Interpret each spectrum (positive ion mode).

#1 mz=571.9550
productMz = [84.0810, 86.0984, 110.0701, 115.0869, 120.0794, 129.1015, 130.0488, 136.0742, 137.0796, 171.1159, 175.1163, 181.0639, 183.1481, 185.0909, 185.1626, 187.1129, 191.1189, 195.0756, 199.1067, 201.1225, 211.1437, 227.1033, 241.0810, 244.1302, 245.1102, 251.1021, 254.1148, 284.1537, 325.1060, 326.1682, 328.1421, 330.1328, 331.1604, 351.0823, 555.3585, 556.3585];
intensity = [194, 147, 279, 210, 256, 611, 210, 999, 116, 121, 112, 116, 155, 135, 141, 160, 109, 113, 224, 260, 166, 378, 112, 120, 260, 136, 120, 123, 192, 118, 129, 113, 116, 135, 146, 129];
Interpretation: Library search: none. No formula scored well. By mass alone: 115.0869 C5H11N2O+, 84.0810 C5H10N+. It comes off at 4.9 min.

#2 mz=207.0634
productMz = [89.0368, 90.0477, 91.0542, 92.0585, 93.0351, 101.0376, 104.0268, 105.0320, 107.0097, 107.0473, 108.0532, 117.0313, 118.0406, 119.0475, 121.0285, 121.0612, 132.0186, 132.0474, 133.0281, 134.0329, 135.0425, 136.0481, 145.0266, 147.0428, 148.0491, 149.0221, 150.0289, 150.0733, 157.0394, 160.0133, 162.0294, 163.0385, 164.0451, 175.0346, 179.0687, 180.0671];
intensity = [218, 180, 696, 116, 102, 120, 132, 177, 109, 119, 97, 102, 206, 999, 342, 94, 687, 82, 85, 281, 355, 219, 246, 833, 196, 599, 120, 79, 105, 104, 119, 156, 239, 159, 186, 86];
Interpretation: Best ion formula, uncertain: C11H11O4+. May be an in-source fragment. Much of the strong signal is not assigned to this ion. It comes off at 5.0 min.

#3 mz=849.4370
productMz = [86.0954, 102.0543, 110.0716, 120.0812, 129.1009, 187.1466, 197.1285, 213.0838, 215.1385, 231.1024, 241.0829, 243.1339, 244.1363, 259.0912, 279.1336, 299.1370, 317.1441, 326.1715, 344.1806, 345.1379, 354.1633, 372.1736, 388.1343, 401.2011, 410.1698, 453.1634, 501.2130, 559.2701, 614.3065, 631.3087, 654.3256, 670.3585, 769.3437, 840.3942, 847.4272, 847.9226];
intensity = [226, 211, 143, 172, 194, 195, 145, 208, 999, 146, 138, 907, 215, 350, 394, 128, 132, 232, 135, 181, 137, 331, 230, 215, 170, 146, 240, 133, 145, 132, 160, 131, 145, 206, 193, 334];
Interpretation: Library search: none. No formula scored well. By mass alone: 102.0543 C4H8NO2+, 86.0954 C5H12N+. It comes off at 5.1 min.

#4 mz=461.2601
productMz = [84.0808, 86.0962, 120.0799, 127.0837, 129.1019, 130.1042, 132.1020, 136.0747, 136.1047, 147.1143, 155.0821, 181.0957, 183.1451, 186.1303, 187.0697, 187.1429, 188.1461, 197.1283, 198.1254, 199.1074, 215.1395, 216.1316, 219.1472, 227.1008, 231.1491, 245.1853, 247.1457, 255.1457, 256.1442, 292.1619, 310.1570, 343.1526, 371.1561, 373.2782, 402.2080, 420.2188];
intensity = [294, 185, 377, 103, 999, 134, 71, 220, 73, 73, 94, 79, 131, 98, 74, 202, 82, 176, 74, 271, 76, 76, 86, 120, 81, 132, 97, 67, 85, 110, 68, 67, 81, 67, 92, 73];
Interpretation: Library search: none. No formula scored well. By mass alone: 86.0962 C5H12N+, 84.0808 C5H10N+. It comes off at 5.1 min.

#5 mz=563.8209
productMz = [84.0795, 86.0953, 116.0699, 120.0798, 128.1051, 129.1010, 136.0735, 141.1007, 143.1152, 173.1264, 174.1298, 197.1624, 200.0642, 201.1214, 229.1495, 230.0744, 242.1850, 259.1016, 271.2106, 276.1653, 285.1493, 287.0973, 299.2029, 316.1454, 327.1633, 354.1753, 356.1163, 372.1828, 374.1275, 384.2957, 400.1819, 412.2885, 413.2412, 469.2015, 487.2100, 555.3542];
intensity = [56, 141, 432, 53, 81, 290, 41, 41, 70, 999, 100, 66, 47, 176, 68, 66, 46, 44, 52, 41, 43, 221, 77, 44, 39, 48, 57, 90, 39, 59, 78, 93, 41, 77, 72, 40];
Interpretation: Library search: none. No formula scored well. By mass alone: 116.0699 C5H10NO2+, 86.0953 C5H12N+, 84.0795 C5H10N+. It comes off at 5.1 min.

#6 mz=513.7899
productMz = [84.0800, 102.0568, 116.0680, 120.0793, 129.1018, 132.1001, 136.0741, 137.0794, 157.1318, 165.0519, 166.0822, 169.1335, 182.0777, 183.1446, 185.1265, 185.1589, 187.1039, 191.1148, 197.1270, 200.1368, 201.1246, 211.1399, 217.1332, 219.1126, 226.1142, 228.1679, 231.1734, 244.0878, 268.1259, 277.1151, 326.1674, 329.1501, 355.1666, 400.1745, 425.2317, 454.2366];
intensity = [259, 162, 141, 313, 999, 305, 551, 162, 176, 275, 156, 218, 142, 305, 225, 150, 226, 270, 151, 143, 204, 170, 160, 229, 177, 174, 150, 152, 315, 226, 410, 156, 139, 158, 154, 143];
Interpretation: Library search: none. No formula scored well. By mass alone: 84.0800 C5H10N+. It comes off at 5.1 min.

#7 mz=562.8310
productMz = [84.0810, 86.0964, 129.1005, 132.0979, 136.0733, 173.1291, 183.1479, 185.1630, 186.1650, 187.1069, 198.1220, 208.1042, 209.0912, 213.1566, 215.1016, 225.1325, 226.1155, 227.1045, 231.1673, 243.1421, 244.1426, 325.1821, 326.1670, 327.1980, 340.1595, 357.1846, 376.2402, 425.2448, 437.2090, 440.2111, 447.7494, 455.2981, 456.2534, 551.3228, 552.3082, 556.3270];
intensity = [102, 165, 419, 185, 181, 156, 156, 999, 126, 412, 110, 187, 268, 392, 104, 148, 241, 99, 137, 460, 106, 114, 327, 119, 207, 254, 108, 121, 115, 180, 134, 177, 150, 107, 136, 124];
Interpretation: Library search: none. No formula scored well. By mass alone: 86.0964 C5H12N+, 84.0810 C5H10N+. It comes off at 5.2 min.

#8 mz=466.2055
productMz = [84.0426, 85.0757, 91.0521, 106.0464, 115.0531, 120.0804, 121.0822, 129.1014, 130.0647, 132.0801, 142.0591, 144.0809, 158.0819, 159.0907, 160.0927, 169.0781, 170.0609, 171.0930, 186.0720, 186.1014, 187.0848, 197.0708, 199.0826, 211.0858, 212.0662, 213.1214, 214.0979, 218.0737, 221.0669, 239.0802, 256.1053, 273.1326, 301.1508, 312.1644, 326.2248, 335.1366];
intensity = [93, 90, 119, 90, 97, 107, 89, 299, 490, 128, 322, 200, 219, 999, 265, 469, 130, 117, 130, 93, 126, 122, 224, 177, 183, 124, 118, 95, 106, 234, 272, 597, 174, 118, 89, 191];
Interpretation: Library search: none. No formula scored well. By mass alone: 144.0809 C10H10N+, 130.0647 C9H8N+, 85.0757 C4H9N2+. It comes off at 5.2 min.

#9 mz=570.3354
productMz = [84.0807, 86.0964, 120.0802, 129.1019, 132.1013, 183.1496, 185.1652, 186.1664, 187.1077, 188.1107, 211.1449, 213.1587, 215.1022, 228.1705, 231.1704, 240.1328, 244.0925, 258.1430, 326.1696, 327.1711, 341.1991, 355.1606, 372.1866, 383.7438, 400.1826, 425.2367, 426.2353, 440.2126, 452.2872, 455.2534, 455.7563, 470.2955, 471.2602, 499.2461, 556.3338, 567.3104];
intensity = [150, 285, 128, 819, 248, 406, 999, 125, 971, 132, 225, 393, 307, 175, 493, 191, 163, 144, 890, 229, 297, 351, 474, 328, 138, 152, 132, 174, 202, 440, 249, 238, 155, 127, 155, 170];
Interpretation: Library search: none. No formula scored well. By mass alone: 86.0964 C5H12N+, 84.0807 C5H10N+. It comes off at 5.3 min.

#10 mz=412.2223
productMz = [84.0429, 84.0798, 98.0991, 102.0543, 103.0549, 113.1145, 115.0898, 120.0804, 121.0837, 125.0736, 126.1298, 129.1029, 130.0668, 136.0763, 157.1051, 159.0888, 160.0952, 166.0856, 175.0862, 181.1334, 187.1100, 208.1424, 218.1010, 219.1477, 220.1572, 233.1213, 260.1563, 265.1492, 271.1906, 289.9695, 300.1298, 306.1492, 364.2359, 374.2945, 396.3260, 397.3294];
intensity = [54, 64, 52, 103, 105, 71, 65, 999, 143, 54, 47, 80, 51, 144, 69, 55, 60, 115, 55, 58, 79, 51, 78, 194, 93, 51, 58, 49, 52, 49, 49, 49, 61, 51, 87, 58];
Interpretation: Best ion formula, uncertain: C23H30N3O4+. It comes off at 5.3 min.
Assigned peaks: 84.0798 C5H10N+; 102.0543 C4H8NO2+; 103.0549 C8H7+; 136.0763 C8H10NO+; 166.0856 C9H12NO2+; 175.0862 C10H11N2O+; 181.1334 C10H17N2O+; 219.1477 C13H19N2O+; 306.1492 C20H20NO2+
Ranked candidates for C23H29N3O4 [M+H]+: Val-Phe-Phe, CC(C)C(N)C(=O)NC(Cc1ccccc1)C(=O)NC(Cc1ccccc1)C(=O)O (0.15); Phe-Val-Phe, CC(C)C(NC(=O)C(N)Cc1ccccc1)C(=O)NC(Cc1ccccc1)C(=O)O (0.13); Phe-Phe-Val, CC(C)C(NC(=O)C(Cc1ccccc1)NC(=O)C(N)Cc1ccccc1)C(=O)O (0.04); other (0.68)

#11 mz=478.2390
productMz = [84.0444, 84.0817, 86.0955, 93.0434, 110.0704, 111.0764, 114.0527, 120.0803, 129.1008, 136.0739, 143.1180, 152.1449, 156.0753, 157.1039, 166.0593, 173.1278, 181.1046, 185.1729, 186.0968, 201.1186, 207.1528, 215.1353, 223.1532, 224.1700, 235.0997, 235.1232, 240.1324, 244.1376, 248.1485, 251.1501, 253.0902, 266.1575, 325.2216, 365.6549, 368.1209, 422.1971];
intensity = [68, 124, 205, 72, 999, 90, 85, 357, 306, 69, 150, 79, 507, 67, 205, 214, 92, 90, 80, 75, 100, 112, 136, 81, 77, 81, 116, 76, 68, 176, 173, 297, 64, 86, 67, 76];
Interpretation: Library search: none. No formula scored well. By mass alone: 86.0955 C5H12N+, 84.0817 C5H10N+, 84.0444 C4H6NO+. It comes off at 5.4 min.

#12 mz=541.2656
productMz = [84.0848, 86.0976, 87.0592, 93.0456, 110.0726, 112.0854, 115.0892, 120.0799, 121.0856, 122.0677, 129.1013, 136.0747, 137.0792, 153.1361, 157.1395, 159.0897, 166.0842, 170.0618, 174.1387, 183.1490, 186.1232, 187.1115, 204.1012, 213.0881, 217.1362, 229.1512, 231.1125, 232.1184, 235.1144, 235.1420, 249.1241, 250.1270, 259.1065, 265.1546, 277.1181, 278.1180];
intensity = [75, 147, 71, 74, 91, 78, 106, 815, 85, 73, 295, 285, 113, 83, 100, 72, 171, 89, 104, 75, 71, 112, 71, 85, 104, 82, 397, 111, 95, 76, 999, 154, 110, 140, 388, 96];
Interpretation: Best ion formula, uncertain: C28H37N4O7+. It comes off at 5.4 min.
Assigned peaks: 86.0976 C5H12N+; 93.0456 C5H5N2+; 136.0747 C8H10NO+; 183.1490 C10H19N2O+; 186.1232 C8H16N3O2+; 187.1115 C13H15O+; 204.1012 C12H14NO2+; 213.0881 C9H13N2O4+; 231.1125 C13H15N2O2+; 249.1241 C13H17N2O3+; 259.1065 C14H15N2O3+; 265.1546 C14H21N2O3+; 277.1181 C14H17N2O4+; 278.1180 C18H16NO2+

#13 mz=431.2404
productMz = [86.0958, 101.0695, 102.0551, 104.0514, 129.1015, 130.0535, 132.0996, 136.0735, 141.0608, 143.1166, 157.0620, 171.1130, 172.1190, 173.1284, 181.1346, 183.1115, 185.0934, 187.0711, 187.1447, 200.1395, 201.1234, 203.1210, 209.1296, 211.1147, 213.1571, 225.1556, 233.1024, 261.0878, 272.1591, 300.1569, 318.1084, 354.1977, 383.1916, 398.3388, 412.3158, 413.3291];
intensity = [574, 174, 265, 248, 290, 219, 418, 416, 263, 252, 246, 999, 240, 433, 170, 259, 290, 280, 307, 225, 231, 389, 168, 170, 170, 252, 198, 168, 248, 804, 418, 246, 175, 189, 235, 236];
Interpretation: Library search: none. No formula scored well. By mass alone: 102.0551 C4H8NO2+, 86.0958 C5H12N+. It comes off at 5.5 min.

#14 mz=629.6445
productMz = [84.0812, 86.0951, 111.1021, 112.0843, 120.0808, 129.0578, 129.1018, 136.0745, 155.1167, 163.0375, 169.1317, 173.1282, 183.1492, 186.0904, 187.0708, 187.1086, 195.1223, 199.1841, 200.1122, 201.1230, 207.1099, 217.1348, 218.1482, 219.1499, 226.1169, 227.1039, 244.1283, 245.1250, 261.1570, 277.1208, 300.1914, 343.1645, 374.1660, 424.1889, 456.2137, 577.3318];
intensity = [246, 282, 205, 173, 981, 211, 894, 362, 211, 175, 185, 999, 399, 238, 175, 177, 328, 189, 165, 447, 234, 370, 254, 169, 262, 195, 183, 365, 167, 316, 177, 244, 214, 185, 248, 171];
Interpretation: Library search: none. No formula scored well. By mass alone: 84.0812 C5H10N+. It comes off at 5.5 min.

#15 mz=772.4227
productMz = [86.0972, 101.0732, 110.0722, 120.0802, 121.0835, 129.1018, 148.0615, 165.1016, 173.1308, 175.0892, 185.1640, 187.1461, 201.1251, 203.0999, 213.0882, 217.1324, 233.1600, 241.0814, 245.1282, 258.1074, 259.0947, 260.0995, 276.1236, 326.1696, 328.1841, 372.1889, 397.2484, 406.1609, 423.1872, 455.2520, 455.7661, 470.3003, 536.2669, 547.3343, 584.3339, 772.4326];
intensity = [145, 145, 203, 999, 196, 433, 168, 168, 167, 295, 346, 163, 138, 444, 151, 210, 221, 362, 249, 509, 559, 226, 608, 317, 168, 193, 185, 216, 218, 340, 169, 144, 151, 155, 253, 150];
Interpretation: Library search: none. No formula scored well. By mass alone: 86.0972 C5H12N+. It comes off at 5.8 min.

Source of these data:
Sample origin: Solanum tuberosum
Acquired on: maXis Impact
Preparation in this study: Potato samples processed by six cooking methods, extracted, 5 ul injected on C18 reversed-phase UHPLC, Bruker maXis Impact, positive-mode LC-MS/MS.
Flesh color: White
Strain: Atlantic
Treatment: Baked
Material: potato tuber
Method: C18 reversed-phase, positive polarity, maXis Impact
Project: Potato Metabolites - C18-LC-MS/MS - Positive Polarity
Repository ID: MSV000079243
